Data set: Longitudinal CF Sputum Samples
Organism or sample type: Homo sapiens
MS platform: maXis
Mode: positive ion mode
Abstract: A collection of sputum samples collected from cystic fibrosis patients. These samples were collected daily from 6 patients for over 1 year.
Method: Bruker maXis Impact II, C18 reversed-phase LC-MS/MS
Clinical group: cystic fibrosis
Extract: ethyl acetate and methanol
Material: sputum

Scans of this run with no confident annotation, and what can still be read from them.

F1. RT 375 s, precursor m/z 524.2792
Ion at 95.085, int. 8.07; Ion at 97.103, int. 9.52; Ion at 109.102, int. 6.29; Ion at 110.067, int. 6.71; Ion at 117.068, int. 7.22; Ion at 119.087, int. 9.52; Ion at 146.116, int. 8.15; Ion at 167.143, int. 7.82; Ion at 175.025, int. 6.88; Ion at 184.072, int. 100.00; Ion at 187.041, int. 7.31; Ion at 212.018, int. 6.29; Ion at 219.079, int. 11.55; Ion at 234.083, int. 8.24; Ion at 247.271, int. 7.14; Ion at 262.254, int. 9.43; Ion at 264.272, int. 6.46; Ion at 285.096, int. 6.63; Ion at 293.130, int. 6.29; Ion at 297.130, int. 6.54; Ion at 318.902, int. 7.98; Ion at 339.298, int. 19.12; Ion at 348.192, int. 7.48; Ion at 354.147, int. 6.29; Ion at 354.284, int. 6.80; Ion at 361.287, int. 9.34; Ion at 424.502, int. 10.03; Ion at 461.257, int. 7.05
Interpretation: Fragments with one fitting formula: 109.102 C8H13+.

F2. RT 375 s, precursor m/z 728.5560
Ion at 88.044, int. 7.33; Ion at 95.087, int. 15.21; Ion at 111.117, int. 8.50 = C8H15+; Ion at 120.081, int. 9.11 = C8H10N+; Ion at 121.101, int. 8.72 = C9H13+; Ion at 123.045, int. 10.49 = C7H7O2+; Ion at 184.073, int. 47.19; Ion at 205.192, int. 10.11; Ion at 308.305, int. 9.50; Ion at 313.169, int. 7.39; Ion at 315.182, int. 8.44; Ion at 337.274, int. 66.02 = C21H37O3+; Ion at 338.278, int. 21.66; Ion at 339.288, int. 100.00 = C21H39O3+; Ion at 340.291, int. 20.61; Ion at 361.268, int. 11.94; Ion at 362.282, int. 9.05; Ion at 363.285, int. 7.44 = C23H39O3+; Ion at 364.257, int. 8.05 = C18H39NO4P+; Ion at 385.181, int. 8.83; Ion at 390.274, int. 12.38 = C20H41NO4P+; Ion at 392.292, int. 17.71; Ion at 437.192, int. 42.04; Ion at 438.202, int. 12.10; Ion at 585.519, int. 9.27; Ion at 586.519, int. 13.27 = C38H68NO3+; Ion at 587.554, int. 11.66; Ion at 589.545, int. 20.83
Interpretation: Tentative composition C41H79NO7P+. Estimated probability 0.75.

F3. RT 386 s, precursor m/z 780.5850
Ion at 93.070, int. 3.54; Ion at 137.143, int. 3.31; Ion at 157.134, int. 2.63; Ion at 184.072, int. 100.00; Ion at 277.172, int. 3.01; Ion at 337.272, int. 6.98 = C21H37O3+; Ion at 339.292, int. 5.59; Ion at 352.282, int. 2.68; Ion at 359.270, int. 3.03; Ion at 361.270, int. 12.49 = C23H37O3+; Ion at 361.341, int. 3.39; Ion at 362.277, int. 6.52; Ion at 363.282, int. 8.57; Ion at 387.289, int. 6.40 = C25H39O3+; Ion at 388.295, int. 5.71; Ion at 389.300, int. 10.92; Ion at 392.285, int. 8.97; Ion at 420.316, int. 2.76; Ion at 437.200, int. 6.04; Ion at 597.494, int. 5.11; Ion at 624.368, int. 2.71; Ion at 633.341, int. 5.76; Ion at 633.859, int. 5.26; Ion at 637.557, int. 4.10 = C43H73O3+; Ion at 638.569, int. 3.77; Ion at 639.576, int. 3.87; Ion at 641.596, int. 6.17; Ion at 643.579, int. 2.88
Interpretation: Tentative composition C45H83NO7P+. Estimated probability 0.65.

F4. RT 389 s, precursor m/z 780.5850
Ion at 125.003, int. 2.75; Ion at 135.111, int. 2.55; Ion at 146.982, int. 3.09; Ion at 175.111, int. 2.30; Ion at 184.072, int. 100.00; Ion at 185.075, int. 5.32; Ion at 203.177, int. 2.77; Ion at 213.162, int. 2.83; Ion at 281.133, int. 3.56; Ion at 335.324, int. 2.42; Ion at 338.284, int. 3.02; Ion at 339.282, int. 3.15; Ion at 361.273, int. 8.99 = C23H37O3+; Ion at 362.279, int. 2.70; Ion at 367.167, int. 2.60; Ion at 367.207, int. 2.85; Ion at 367.244, int. 2.53; Ion at 387.288, int. 5.32 = C25H39O3+; Ion at 389.305, int. 3.97; Ion at 392.299, int. 2.45; Ion at 420.324, int. 3.78; Ion at 437.193, int. 13.78; Ion at 438.207, int. 2.27; Ion at 592.538, int. 2.30; Ion at 593.541, int. 2.42; Ion at 633.354, int. 2.64; Ion at 639.559, int. 2.27; Ion at 721.478, int. 2.96
Interpretation: Tentative composition C45H83NO7P+. Class: Glycerophospholipids. Estimated probability 0.75.

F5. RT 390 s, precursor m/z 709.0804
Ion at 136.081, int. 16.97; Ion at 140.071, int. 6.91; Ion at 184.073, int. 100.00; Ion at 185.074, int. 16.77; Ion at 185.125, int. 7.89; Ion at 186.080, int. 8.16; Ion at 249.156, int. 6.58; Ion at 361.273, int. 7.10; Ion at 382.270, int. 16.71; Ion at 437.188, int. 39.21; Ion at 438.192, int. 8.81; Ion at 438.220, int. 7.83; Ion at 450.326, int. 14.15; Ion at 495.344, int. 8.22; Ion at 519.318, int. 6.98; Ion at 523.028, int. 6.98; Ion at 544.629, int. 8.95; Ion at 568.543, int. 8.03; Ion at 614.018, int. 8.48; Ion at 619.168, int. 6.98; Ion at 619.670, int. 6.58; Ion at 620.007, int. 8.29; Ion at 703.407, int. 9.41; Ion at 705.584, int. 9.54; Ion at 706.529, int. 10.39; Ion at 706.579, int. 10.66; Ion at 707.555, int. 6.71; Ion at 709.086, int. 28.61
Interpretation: Fragments with one fitting formula: 140.071 C7H10NO2+.

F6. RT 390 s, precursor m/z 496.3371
Ion at 101.058, int. 5.52 = C5H9O2+; Ion at 104.060, int. 7.18; Ion at 105.110, int. 6.47; Ion at 110.077, int. 7.10; Ion at 123.079, int. 11.59 = C8H11O+; Ion at 123.113, int. 9.54; Ion at 125.001, int. 15.22 = C2H6O4P+; Ion at 153.053, int. 5.91 = C8H9O3+; Ion at 157.028, int. 6.15; Ion at 184.073, int. 100.00; Ion at 185.079, int. 8.20; Ion at 195.004, int. 5.52 = C5H8O6P+; Ion at 217.193, int. 8.91 = C16H25+; Ion at 243.047, int. 7.73; Ion at 253.102, int. 6.54; Ion at 258.115, int. 9.47; Ion at 261.183, int. 6.31 = C17H25O2+; Ion at 289.745, int. 9.47; Ion at 321.130, int. 5.28; Ion at 341.024, int. 5.21; Ion at 344.940, int. 4.81; Ion at 347.085, int. 8.28; Ion at 381.311, int. 5.36 = C20H46O4P+; Ion at 384.322, int. 5.36; Ion at 413.206, int. 4.89; Ion at 450.373, int. 4.89; Ion at 464.351, int. 6.31; Ion at 493.256, int. 5.52
Interpretation: Tentative composition C24H51NO7P+. Estimated probability 0.85.

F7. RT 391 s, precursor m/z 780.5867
Ion at 86.111, int. 3.86; Ion at 99.080, int. 2.71; Ion at 107.084, int. 6.09; Ion at 112.036, int. 3.14; Ion at 119.088, int. 5.28; Ion at 124.997, int. 2.95; Ion at 146.982, int. 9.50; Ion at 175.139, int. 2.71; Ion at 184.072, int. 100.00; Ion at 186.076, int. 2.90; Ion at 193.047, int. 2.76; Ion at 339.291, int. 4.87 = C21H39O3+; Ion at 361.270, int. 7.48 = C23H37O3+; Ion at 362.278, int. 4.87 = C19H41NO3P+; Ion at 386.276, int. 3.00; Ion at 387.286, int. 15.34 = C25H39O3+; Ion at 388.294, int. 6.38 = C21H43NO3P+; Ion at 389.302, int. 16.14 = C25H41O3+; Ion at 392.139, int. 2.73; Ion at 392.288, int. 4.68 = C20H43NO4P+; Ion at 420.323, int. 3.33; Ion at 437.195, int. 5.42; Ion at 492.359, int. 3.14; Ion at 575.490, int. 4.63; Ion at 597.482, int. 5.06; Ion at 635.349, int. 3.09; Ion at 639.565, int. 3.09; Ion at 641.582, int. 5.59
Interpretation: Tentative composition C45H83NO7P+.

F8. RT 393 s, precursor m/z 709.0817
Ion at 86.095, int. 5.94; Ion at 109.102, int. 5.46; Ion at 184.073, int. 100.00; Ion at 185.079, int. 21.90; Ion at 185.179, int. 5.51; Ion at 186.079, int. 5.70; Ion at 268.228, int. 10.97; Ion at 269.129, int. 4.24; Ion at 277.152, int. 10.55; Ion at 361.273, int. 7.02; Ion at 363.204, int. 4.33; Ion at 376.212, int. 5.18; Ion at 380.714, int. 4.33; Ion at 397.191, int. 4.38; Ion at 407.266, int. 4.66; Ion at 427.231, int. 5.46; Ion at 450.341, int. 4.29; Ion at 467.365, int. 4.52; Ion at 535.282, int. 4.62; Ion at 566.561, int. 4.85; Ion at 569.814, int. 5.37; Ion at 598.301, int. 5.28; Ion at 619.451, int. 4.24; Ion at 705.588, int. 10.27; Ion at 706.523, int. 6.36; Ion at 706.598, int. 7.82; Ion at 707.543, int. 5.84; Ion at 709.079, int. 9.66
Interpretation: Fragments with one fitting formula: 109.102 C8H13+, 86.095 C5H12N+.
